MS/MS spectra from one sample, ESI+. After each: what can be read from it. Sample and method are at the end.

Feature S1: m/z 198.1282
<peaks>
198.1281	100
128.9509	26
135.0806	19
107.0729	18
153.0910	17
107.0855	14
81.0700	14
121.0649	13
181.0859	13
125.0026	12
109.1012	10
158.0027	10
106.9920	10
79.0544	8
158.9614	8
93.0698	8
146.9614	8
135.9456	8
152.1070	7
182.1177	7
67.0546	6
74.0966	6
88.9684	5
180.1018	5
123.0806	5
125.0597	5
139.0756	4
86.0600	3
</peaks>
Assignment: Fragments with one fitting formula: 93.0698 C7H9+, 79.0544 C6H7+, 74.0966 C4H12N+, 67.0546 C5H7+. No confident formula. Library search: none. tR 2.5 min.

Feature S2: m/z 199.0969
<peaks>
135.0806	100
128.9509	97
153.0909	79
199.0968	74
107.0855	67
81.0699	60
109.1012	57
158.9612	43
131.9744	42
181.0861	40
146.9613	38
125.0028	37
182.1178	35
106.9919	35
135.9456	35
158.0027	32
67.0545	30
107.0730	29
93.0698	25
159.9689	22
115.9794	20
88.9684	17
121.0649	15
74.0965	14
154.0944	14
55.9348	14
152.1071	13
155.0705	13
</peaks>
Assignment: C10H15O4+; most likely C10H14O4 as [M+H]+. No structure assigned. tR 2.5 min.

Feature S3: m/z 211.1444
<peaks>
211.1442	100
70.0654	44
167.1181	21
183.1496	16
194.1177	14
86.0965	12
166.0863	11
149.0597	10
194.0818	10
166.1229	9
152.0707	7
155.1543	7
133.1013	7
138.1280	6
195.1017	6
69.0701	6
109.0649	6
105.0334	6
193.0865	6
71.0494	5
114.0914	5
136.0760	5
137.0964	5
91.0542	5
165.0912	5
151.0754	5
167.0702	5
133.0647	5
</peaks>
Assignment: [M+H]+ of C11H18N2O2; probably Cyclo(proline-leucine), CC(C)CC1NC(=O)C2CCCN2C1=O or a near isomer. tR 2.4 min.
Peaks: m/z 69.0701 C5H9+ | m/z 70.0654 C4H8N+ | m/z 71.0494 C4H7O+ | m/z 86.0965 C5H12N+ | m/z 91.0542 C7H7+ | m/z 105.0334 C7H5O+ | m/z 109.0649 C7H9O+ | m/z 114.0914 C6H12NO+ | m/z 133.0647 C9H9O+ | m/z 133.1013 C10H13+ | m/z 136.0760 C8H10NO+ | m/z 137.0964 C9H13O+ | m/z 138.1280 C9H16N+ | m/z 151.0754 C9H11O2+ | m/z 152.0707 C8H10NO2+ | m/z 155.1543 C9H19N2+ | m/z 165.0912 C10H13O2+ | m/z 166.0863 C9H12NO2+ | m/z 166.1229 C10H16NO+ | m/z 167.1181 C9H15N2O+ | m/z 183.1496 C10H19N2O+ | m/z 194.1177 C11H16NO2+ | m/z 211.1442 precursor
Ranked candidates for C11H18N2O2 [M+H]+: Cyclo(proline-leucine), CC(C)CC1NC(=O)C2CCCN2C1=O: 0.44 | other: 0.56

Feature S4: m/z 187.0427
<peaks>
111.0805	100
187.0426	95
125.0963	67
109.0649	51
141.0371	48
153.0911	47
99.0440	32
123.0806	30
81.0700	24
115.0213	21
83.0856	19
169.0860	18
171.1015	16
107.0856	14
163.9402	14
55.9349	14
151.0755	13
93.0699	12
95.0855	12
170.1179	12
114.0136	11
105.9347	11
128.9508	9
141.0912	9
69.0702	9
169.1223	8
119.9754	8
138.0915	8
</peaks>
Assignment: Mass differences fit CH2O2 to 141.0371, SO3 to 107.0856. Fragments with one fitting formula: 123.0806 C8H11O+, 111.0805 C7H11O+, 109.0649 C7H9O+, 107.0856 C8H11+, 99.0440 C5H7O2+, 95.0855 C7H11+, 93.0699 C7H9+, 83.0856 C6H11+, 81.0700 C6H9+, 69.0702 C5H9+. No confident formula. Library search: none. tR 2.4 min.

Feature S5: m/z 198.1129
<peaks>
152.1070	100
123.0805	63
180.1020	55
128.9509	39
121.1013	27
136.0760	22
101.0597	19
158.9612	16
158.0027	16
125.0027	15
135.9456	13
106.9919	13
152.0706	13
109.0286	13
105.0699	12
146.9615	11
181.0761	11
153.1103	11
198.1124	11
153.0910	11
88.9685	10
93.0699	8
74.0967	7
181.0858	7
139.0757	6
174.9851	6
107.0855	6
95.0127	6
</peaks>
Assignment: C10H16NO3+; most likely C10H15NO3 as [M+H]+. No structure assigned. tR 2.4 min.
Peaks: m/z 74.0967 C4H12N+ | m/z 93.0699 C7H9+ | m/z 95.0127 C5H3O2+ | m/z 101.0597 C5H9O2+ | m/z 105.0699 C8H9+ | m/z 107.0855 C8H11+ | m/z 109.0286 C6H5O2+ | m/z 121.1013 C9H13+ | m/z 123.0805 C8H11O+ | m/z 136.0760 C8H10NO+ | m/z 139.0757 C8H11O2+ | m/z 152.0706 C8H10NO2+ | m/z 152.1070 C9H14NO+ | m/z 153.0910 C9H13O2+ | m/z 180.1020 C10H14NO2+ | m/z 181.0858 C10H13O3+ | m/z 198.1124 precursor

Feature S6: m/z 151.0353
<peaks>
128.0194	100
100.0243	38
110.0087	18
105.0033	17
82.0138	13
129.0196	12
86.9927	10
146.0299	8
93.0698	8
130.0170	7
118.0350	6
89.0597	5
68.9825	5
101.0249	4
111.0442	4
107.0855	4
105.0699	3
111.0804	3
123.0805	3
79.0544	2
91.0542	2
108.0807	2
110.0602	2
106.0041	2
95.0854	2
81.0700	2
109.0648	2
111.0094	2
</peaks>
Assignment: Likely magnesium adduct ion: MgC5H7N2O2+. tR 2.5 min.

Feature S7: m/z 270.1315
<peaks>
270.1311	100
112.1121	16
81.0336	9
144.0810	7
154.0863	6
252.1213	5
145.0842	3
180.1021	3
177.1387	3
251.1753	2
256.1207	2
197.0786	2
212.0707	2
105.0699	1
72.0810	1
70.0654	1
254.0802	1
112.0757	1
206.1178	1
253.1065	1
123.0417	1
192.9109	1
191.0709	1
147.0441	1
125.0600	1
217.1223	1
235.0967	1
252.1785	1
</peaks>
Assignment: Best ion formula, uncertain: C11H21NNaO5+. A better scan would help confirm this. tR 2.5 min.
Peaks: m/z 70.0654 C4H8N+ | m/z 72.0810 C4H10N+ | m/z 81.0336 C5H5O+ | m/z 105.0699 C8H9+ | m/z 112.0757 C6H10NO+ | m/z 112.1121 C7H14N+ | m/z 123.0417 C5H8NaO2+ | m/z 125.0600 C7H9O2+ | m/z 144.0810 C10H10N+ | m/z 147.0441 C9H7O2+ | m/z 154.0863 C8H12NO2+ | m/z 180.1021 C10H14NO2+ | m/z 197.0786 C8H14NaO4+ | m/z 252.1213 C11H19NNaO4+ | m/z 270.1311 precursor

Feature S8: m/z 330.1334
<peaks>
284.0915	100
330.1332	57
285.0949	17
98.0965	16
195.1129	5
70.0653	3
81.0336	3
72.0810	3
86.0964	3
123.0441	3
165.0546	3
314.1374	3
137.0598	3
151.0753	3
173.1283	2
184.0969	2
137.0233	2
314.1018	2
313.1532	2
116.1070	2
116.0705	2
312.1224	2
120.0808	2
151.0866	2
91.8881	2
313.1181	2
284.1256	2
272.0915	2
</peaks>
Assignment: Best ion formula, uncertain: C18H20NO5+. A better scan would help confirm this. tR 2.5 min.
Peaks: m/z 98.0965 C6H12N+ | m/z 284.0915 C16H14NO4+ | m/z 330.1332 precursor

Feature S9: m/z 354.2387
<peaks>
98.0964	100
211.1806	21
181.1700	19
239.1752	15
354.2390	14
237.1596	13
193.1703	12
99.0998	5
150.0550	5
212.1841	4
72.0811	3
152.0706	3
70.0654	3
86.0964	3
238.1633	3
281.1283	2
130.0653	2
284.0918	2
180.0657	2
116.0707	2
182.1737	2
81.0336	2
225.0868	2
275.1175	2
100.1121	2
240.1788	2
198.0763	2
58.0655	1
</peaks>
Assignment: C18H32N3O4+; most likely C18H31N3O4 as [M+H]+. No structure assigned. tR 2.5 min.
Peaks: m/z 98.0964 C6H12N+ | m/z 150.0550 C8H8NO2+ | m/z 181.1700 C11H21N2+ | m/z 193.1703 C12H21N2+ | m/z 211.1806 C12H23N2O+ | m/z 237.1596 C13H21N2O2+ | m/z 239.1752 C13H23N2O2+ | m/z 354.2390 precursor

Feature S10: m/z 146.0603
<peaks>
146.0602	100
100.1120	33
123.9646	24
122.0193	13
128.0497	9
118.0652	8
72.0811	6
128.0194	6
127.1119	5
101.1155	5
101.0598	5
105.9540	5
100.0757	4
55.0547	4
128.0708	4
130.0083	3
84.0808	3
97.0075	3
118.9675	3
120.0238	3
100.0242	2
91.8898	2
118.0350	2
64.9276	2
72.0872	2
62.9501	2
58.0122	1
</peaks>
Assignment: The ion is C9H8NO+. A better scan would help confirm this. tR 2.4 min.

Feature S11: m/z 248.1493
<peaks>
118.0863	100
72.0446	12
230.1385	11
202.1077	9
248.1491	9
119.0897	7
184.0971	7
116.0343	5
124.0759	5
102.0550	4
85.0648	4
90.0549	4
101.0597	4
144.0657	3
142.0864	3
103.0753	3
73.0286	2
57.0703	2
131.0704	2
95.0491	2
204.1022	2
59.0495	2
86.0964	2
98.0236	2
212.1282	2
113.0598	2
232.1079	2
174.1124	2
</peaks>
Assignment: Likely CCOC(=O)CCNC(=O)C(O)C(C)(C)CO (C11H21NO5, [M+H]+). tR 2.5 min.
Peaks: m/z 72.0446 C3H6NO+ | m/z 85.0648 C5H9O+ | m/z 102.0550 C4H8NO2+ | m/z 116.0343 C4H6NO3+ | m/z 118.0863 C5H12NO2+ (*NCCC(=O)OCC) | m/z 124.0759 C7H10NO+ | m/z 184.0971 C9H14NO3+ | m/z 202.1077 C9H16NO4+ | m/z 230.1385 C11H20NO4+ | m/z 248.1491 precursor
Ranked candidates for C11H21NO5 [M+H]+: CCOC(=O)CCNC(=O)C(O)C(C)(C)CO: 0.74 | other: 0.26

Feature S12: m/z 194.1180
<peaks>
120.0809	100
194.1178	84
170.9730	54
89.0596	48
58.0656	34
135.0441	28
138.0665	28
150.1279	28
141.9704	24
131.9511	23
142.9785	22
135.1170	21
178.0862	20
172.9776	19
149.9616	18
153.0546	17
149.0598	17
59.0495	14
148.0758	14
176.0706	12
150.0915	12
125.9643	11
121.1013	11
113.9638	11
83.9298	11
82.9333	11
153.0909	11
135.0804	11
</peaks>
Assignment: Best ion formula, uncertain: C11H16NO2+. tR 2.4 min.
Peaks: m/z 58.0656 C3H8N+ | m/z 59.0495 C3H7O+ | m/z 120.0809 C8H10N+ | m/z 121.1013 C9H13+ | m/z 135.0441 C8H7O2+ | m/z 135.0804 C9H11O+ | m/z 135.1170 C10H15+ | m/z 148.0758 C9H10NO+ | m/z 149.0598 C9H9O2+ | m/z 150.0915 C9H12NO+ | m/z 150.1279 C10H16N+ | m/z 153.0909 C9H13O2+ | m/z 178.0862 C10H12NO2+ | m/z 194.1178 precursor

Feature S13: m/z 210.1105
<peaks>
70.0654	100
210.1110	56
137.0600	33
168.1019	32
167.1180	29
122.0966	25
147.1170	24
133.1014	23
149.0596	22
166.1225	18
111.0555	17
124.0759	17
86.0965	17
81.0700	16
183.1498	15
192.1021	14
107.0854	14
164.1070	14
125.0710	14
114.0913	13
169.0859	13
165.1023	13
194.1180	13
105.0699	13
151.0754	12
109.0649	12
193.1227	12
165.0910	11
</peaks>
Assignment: Best ion formula, uncertain: C9H17NNaO3+. Another ion of the same compound would help confirm this. tR 2.5 min.
Peaks: m/z 70.0654 C4H8N+ | m/z 81.0700 C6H9+ | m/z 86.0965 C5H12N+ | m/z 105.0699 C8H9+ | m/z 107.0854 C8H11+ | m/z 109.0649 C7H9O+ | m/z 114.0913 C6H12NO+ | m/z 122.0966 C8H12N+ | m/z 124.0759 C7H10NO+ | m/z 137.0600 C8H9O2+ | m/z 151.0754 C9H11O2+ | m/z 168.1019 C9H14NO2+ | m/z 169.0859 C9H13O3+ | m/z 210.1110 precursor

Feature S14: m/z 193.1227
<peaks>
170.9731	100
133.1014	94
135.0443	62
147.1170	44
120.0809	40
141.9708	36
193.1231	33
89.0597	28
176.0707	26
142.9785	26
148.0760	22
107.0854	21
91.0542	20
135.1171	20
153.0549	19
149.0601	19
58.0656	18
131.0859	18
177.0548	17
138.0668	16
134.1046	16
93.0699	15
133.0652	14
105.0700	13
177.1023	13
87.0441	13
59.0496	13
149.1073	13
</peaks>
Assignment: Mass differences fit CH2O2 to 147.1170, C2H4O2 to 133.1014. Fragments with one fitting formula: 149.1073 C9H13N2+, 147.1170 C11H15+, 135.1171 C10H15+, 133.1014 C10H13+, 131.0859 C10H11+, 120.0809 C8H10N+, 107.0854 C8H11+, 105.0700 C8H9+, 93.0699 C7H9+, 91.0542 C7H7+, 89.0597 C4H9O2+, 87.0441 C4H7O2+, 59.0496 C3H7O+, 58.0656 C3H8N+. Possible markers: 120.0809 (phenylalanine immonium), 91.0542 (benzyl or tropylium), 89.0597 (polyethylene glycol unit). No confident formula. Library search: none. tR 2.6 min.

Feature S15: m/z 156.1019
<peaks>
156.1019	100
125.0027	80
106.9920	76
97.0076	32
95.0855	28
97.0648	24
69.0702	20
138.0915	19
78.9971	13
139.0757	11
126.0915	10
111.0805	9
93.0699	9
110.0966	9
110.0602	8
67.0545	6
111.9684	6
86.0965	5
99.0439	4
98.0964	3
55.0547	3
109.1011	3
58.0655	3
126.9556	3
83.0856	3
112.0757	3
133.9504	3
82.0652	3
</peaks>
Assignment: C8H14NO2+; most likely C8H13NO2 as [M+H]+. No structure assigned. tR 2.5 min.

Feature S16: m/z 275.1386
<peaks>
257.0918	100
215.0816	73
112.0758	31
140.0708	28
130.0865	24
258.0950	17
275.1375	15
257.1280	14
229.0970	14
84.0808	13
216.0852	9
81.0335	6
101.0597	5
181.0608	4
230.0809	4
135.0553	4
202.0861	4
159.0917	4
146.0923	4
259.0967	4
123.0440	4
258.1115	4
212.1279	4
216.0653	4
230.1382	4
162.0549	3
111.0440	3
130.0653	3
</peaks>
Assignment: C15H19N2O3+; most likely C15H18N2O3 as [M+H]+. No structure assigned. tR 2.4 min.
Peaks: m/z 81.0335 C5H5O+ | m/z 84.0808 C5H10N+ | m/z 101.0597 C5H9O2+ | m/z 112.0758 C6H10NO+ | m/z 130.0865 C6H12NO2+ | m/z 135.0553 C7H7N2O+ | m/z 140.0708 C7H10NO2+ | m/z 181.0608 C8H9N2O3+ | m/z 202.0861 C12H12NO2+ | m/z 215.0816 C12H11N2O2+ | m/z 229.0970 C13H13N2O2+ | m/z 230.0809 C13H12NO3+ | m/z 257.1280 C15H17N2O2+ | m/z 275.1375 precursor

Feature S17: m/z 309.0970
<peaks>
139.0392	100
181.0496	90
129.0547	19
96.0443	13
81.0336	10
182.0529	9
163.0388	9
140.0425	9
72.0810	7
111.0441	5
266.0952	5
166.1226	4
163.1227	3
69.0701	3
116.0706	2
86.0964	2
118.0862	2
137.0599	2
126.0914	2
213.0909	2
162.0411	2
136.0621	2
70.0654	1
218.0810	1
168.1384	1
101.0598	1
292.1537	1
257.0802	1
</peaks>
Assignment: Best ion formula, uncertain: C15H17O7+. tR 2.5 min.
Peaks: m/z 81.0336 C5H5O+ | m/z 111.0441 C6H7O2+ | m/z 129.0547 C6H9O3+ | m/z 139.0392 C7H7O3+ | m/z 163.0388 C9H7O3+ | m/z 181.0496 C9H9O4+

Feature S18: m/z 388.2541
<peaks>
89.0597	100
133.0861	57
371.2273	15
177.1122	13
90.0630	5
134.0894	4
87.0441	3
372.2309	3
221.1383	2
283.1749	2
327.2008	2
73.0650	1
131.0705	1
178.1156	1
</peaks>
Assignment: Likely Octaethylene glycol, OCCOCCOCCOCCOCCOCCOCCOCCO (C16H34O9, [M+NH4]+). tR 2.4 min.
Peaks: m/z 89.0597 C4H9O2+ (*CCOCCO) | m/z 133.0861 C6H13O3+ (*CCOCCOCCO) | m/z 177.1122 C8H17O4+ (*CCOCCOCCOCCO) | m/z 371.2273 C16H35O9+
Ranked candidates for C16H34O9 [M+NH4]+: Octaethylene glycol, OCCOCCOCCOCCOCCOCCOCCOCCO: 0.90 | other: 0.10

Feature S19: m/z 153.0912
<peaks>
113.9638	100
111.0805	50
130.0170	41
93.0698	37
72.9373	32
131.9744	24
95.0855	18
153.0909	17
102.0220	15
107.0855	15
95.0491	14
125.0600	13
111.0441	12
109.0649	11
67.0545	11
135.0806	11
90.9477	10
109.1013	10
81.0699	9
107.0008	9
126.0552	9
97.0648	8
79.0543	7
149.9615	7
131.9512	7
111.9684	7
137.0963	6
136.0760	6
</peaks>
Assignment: C9H13O2+; most likely C9H12O2 as [M+H]+. No structure assigned. tR 2.4 min.

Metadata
Organism or sample type: Homo sapiens
Mass spectrometer: Q Exactive
Study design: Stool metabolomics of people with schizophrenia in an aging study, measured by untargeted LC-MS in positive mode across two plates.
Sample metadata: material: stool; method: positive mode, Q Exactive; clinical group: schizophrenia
Dataset: Schizophrenia and aging study
MassIVE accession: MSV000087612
